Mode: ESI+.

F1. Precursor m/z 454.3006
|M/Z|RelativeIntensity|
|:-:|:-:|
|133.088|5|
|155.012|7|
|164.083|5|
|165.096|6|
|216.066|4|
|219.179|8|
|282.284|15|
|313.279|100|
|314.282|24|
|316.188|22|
Best ion formula, uncertain: C22H42N2NaO6+. What was isolated is the M+1 isotope of that ion. RT 6.4 min.

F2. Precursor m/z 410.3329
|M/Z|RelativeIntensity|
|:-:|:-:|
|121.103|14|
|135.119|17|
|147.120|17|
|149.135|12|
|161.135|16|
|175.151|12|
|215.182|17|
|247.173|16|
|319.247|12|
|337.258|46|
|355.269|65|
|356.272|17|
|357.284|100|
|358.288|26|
Low-mass fragments fit 121.103 C9H13+. No confident formula. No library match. RT 5.9 min.

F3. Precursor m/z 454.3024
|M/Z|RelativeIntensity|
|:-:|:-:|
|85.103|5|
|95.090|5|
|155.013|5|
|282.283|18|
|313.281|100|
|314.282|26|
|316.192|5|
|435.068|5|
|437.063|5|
Best ion formula, uncertain: C22H42N2NaO6+. What was isolated is the M+1 isotope of that ion. RT 6.3 min.

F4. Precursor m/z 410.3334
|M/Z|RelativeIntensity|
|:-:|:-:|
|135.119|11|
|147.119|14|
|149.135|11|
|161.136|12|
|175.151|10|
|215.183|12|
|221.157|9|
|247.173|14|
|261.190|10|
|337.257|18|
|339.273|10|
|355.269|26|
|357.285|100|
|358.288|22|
Low-mass fragments fit 135.119 C10H15+. No confident formula. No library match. RT 5.9 min.

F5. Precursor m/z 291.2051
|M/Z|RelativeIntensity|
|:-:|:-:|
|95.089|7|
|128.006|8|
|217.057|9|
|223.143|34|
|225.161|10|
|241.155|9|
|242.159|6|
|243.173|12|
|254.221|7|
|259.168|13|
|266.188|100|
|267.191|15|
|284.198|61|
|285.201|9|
Precursor loses C5H8 to 223.143. No confident formula. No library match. RT 6.3 min.

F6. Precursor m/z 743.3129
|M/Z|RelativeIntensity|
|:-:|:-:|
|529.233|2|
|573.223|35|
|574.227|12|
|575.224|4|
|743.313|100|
Ranked ion formulas (unconfirmed): C35H51O17+ (96% of fragment height). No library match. RT 6.0 min.

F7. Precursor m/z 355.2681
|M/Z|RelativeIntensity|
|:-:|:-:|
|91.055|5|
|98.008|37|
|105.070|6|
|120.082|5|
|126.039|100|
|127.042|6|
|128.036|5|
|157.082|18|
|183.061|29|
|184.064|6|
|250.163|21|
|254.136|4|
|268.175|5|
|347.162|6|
Low-mass fragments fit 120.082 C8H10N+, 105.070 C8H9+. No confident formula. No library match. RT 5.8 min.

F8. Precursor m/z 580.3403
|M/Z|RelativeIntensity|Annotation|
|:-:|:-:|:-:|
|98.008|17|C4H4NS+|
|120.084|7|C5H14NS+|
|140.055|53||
|171.098|47||
|197.077|93||
|198.079|7||
|250.163|43|C15H24NS+|
|268.152|100||
|269.156|17||
|270.147|7||
|285.201|31|C15H29N2OS+|
|296.146|30||
|375.210|7||
|410.247|15||
[M+H]+ of C32H45N5O3S; a weak lead is CC(C)c1nc(CN(C)C(=O)NC(C(=O)NC(Cc2ccccc2)CC(O)C(N)Cc2ccccc2)C(C)C)cs1 or something close to it. Confidence 0.52. RT 6.0 min.
Structure candidates for C32H45N5O3S [M+H]+, most likely first: CC(C)c1nc(CN(C)C(=O)NC(C(=O)NC(Cc2ccccc2)CC(O)C(N)Cc2ccccc2)C(C)C)cs1: 0.46; something else: 0.54

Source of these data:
Source: Homo sapiens
Mass spectrometer: maXis
Preparation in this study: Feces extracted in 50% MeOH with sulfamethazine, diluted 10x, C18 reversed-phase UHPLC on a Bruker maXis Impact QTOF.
Sample: method: C18 RP-UHPLC, Bruker maXis Impact; material: feces; clinical group: HIV infection with opioid and methamphetamine addiction; extract: 50% methanol; treatment: with buffer
Title: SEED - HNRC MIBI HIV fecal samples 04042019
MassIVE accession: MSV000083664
